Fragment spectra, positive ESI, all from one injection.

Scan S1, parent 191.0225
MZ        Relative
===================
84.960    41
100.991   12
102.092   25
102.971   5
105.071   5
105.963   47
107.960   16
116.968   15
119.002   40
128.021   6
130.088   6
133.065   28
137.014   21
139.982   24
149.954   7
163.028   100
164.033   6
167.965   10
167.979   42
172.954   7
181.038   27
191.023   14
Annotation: Likely calcium adduct ion: CaC5H11O5+. A better scan would help confirm this. RT = 0.3 min

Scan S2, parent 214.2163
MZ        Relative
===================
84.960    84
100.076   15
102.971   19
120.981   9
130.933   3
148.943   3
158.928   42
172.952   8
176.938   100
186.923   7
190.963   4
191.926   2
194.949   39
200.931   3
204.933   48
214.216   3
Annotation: Tentative composition C13H28NO+. Another ion of the same compound would help confirm this. Some main peaks are unassigned, so the spectrum may be mixed. RT = 0.3 min

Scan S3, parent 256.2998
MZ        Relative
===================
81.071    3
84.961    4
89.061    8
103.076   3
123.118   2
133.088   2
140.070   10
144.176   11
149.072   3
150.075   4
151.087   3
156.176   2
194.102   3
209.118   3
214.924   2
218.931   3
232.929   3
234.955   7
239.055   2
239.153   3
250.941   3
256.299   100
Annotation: Tentative composition C17H38N+. A better scan would help confirm this. RT = 0.6 min

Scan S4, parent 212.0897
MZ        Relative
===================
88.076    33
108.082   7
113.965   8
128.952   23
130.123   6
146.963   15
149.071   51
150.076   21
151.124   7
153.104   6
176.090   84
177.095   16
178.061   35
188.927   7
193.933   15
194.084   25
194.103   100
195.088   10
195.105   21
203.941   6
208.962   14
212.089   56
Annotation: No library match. No confident formula. By mass alone: 88.076 C4H10NO+. RT = 0.6 min

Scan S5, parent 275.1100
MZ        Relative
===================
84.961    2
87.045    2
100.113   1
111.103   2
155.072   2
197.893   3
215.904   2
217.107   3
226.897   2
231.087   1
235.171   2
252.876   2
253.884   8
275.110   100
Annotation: Reads as inorganic or metal-containing ion. RT = 0.8 min

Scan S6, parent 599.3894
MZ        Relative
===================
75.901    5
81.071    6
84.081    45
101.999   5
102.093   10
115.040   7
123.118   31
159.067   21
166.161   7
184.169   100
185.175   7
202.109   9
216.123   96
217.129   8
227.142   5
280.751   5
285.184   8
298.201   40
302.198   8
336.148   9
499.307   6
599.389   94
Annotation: Tentative composition C31H55N2O9+. RT = 2.2 min.
Fragment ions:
  599.389 = precursor
  302.198 = C15H28NO5+
  298.201 = C16H28NO4+
  285.184 = C19H25O2+
  227.142 = C16H19O+
  216.123 = C10H18NO4+
  202.109 = C9H16NO4+
  184.169 = C11H22NO+
  166.161 = C11H20N+
  123.118 = C9H15+
  115.040 = C5H7O3+
  102.093 = C5H12NO+
  84.081 = C5H10N+
  81.071 = C6H9+

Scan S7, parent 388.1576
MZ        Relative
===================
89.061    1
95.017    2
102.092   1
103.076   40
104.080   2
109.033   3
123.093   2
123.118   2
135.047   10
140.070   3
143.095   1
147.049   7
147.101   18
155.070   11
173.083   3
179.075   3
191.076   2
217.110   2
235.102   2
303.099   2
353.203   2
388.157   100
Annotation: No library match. Candidate ion formulas, none certain: C21H23FNO5+ (score 0.15, explains 86%). RT = 2.6 min

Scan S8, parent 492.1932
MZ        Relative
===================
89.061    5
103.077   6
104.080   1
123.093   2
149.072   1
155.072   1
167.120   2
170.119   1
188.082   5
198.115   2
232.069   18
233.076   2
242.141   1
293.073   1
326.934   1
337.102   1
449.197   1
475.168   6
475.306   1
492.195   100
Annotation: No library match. No confident formula. Neutral losses: NH3 to 475.168. By mass alone: 123.093 C7H11N2+, 103.077 C5H11O2+, 89.061 C4H9O2+. Often a marker: 89.061 (polyethylene glycol unit); isomers are possible. RT = 3.2 min

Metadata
Sample origin: Homo sapiens
Mass spectrometer: Q Exactive
Preparation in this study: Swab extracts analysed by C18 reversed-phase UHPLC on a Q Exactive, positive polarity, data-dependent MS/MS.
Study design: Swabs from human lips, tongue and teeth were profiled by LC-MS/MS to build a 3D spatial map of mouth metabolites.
Method: C18 RP-UHPLC, Q Exactive, positive mode
Material: mouth swab
Dataset: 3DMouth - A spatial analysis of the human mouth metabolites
